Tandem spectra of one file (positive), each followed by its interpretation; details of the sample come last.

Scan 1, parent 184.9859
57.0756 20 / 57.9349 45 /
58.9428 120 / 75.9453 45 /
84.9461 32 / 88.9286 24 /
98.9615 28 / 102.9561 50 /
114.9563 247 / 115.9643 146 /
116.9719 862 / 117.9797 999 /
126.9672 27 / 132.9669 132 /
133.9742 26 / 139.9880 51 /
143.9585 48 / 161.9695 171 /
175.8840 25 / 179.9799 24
Likely inorganic or metal-containing ion. Retention 382 s.

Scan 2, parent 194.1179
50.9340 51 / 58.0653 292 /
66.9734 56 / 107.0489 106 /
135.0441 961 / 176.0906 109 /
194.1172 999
Tentatively (4-carboxyphenyl)methyl-trimethylazanium, C[N+](C)(C)Cc1ccc(C(=O)O)cc1 (C11H16NO2, [M]+). Retention 389 s.
Ranked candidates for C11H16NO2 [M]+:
  0.57 (4-carboxyphenyl)methyl-trimethylazanium, C[N+](C)(C)Cc1ccc(C(=O)O)cc1
  0.06 (3-carboxyphenyl)methyl-trimethylazanium, C[N+](C)(C)Cc1cccc(C(=O)O)c1
  0.37 none of these
Fragment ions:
  58.0653 C3H8N+
  107.0489 C7H7O+
  135.0441 C8H7O2+
  194.1172 precursor

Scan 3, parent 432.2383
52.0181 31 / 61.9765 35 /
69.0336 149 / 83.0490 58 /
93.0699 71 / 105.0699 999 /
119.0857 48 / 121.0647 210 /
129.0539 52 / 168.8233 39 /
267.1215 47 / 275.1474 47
Best ion formula, uncertain: C24H34NO6+. Retention 389 s.
Fragment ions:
  69.0336 C4H5O+
  83.0490 C5H7O+
  93.0699 C7H9+
  105.0699 C8H9+
  119.0857 C9H11+
  121.0647 C8H9O+
  129.0539 C6H9O3+

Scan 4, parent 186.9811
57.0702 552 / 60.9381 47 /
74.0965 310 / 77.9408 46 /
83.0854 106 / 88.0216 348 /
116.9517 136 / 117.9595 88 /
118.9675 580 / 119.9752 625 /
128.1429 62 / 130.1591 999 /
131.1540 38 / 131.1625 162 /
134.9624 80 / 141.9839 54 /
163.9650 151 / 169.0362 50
Likely inorganic or metal-containing ion. A better scan would help confirm this. Retention 380 s.

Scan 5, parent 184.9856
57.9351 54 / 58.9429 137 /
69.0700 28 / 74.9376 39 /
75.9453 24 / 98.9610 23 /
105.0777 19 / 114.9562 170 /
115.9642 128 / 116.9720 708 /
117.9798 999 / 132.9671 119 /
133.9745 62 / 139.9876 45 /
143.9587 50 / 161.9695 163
Likely inorganic or metal-containing ion. Retention 374 s.

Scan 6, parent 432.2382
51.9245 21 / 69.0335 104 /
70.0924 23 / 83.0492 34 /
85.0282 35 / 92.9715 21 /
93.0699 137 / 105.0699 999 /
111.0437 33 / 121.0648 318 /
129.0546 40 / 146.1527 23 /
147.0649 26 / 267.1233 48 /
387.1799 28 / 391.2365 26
Best ion formula, uncertain: C24H34NO6+. Retention 382 s.
Fragment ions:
  69.0335 C4H5O+
  93.0699 C7H9+
  105.0699 C8H9+
  121.0648 C8H9O+
  129.0546 C6H9O3+
  267.1233 C14H19O5+

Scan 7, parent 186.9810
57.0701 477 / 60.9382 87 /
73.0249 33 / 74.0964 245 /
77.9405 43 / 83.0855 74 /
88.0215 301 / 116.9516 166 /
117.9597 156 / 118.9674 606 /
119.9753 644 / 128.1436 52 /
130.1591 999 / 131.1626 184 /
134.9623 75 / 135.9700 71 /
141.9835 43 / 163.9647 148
Likely inorganic or metal-containing ion. A better scan would help confirm this. Retention 376 s.

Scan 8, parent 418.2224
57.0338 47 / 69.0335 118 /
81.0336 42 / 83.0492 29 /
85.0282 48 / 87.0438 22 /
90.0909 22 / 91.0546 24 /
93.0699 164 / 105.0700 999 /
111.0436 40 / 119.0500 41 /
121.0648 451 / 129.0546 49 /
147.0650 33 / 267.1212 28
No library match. Formula candidates: C23H32NO6+ (score 0.88, explains 92%). Assuming C23H32NO6+: fragments: 129.0546 C6H9O3+, 121.0648 C8H9O+, 119.0500 C8H7O+, 105.0700 C8H9+, 93.0699 C7H9+, 85.0282 C4H5O2+, 81.0336 C5H5O+, 69.0335 C4H5O+, 57.0338 C3H5O+. Retention 377 s.

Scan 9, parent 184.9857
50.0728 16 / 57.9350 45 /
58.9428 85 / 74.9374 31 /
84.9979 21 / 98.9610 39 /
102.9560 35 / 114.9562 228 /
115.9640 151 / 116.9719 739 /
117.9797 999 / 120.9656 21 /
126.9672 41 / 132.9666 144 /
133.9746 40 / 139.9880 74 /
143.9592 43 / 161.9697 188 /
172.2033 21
Likely inorganic or metal-containing ion. Retention 385 s.

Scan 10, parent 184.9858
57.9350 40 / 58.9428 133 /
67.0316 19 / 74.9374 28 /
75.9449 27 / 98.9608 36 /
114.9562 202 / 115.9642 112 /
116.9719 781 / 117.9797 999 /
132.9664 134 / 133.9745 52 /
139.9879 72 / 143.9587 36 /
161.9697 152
Likely inorganic or metal-containing ion. Retention 378 s.

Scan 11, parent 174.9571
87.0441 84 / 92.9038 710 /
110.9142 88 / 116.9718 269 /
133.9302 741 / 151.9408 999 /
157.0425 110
Likely inorganic or metal-containing ion. Retention 388 s.

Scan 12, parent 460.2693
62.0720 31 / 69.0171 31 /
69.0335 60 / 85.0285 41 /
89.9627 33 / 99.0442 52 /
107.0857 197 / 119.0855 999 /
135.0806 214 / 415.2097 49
Best ion formula, uncertain: C26H38NO6+. A better scan would help confirm this. Retention 376 s.
Fragment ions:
  69.0335 C4H5O+
  85.0285 C4H5O2+
  99.0442 C5H7O2+
  107.0857 C8H11+
  119.0855 C9H11+
  135.0806 C9H11O+

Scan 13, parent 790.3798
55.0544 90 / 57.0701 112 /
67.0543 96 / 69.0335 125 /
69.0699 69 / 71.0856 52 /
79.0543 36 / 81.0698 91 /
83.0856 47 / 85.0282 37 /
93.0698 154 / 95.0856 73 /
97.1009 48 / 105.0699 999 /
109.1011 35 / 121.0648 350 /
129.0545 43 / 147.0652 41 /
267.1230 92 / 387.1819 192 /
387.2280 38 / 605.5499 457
Best ion formula, uncertain: C44H56NO12+. Another ion of the same compound would help confirm this. Retention 378 s.
Fragment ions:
  55.0544 C4H7+
  57.0701 C4H9+
  67.0543 C5H7+
  69.0335 C4H5O+
  69.0699 C5H9+
  71.0856 C5H11+
  81.0698 C6H9+
  83.0856 C6H11+
  93.0698 C7H9+
  95.0856 C7H11+
  97.1009 C7H13+
  105.0699 C8H9+
  121.0648 C8H9O+
  129.0545 C6H9O3+
  147.0652 C6H11O4+
  267.1230 C14H19O5+
  387.1819 C25H25NO3+•

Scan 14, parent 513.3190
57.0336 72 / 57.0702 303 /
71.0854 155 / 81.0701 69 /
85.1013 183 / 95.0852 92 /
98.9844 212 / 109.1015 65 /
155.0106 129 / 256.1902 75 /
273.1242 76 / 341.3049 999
Likely the lipid LPG 18:0 (C24H49O9P, [M+H]+). Retention 387 s.
Fragment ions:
  57.0336 C3H5O+
  57.0702 C4H9+
  71.0854 C5H11+
  81.0701 C6H9+
  85.1013 C6H13+
  95.0852 C7H11+
  98.9844 H4O4P+
  109.1015 C8H13+
  155.0106 C3H8O5P+
  273.1242 C13H22O4P+
  341.3049 C21H41O3+

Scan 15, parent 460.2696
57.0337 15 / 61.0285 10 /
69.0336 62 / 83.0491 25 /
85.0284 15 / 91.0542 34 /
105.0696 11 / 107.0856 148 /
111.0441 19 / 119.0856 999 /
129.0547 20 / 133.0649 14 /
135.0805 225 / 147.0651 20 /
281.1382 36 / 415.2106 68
Best ion formula, uncertain: C26H38NO6+. A better scan would help confirm this. Retention 383 s.
Fragment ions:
  69.0336 C4H5O+
  107.0856 C8H11+
  119.0856 C9H11+
  135.0805 C9H11O+
  415.2106 C24H31O6+

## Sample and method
Instrument: Q Exactive
Run type: blank
Data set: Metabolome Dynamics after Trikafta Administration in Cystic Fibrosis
Keywords: Cystic fibrosis, TRIKAFTA
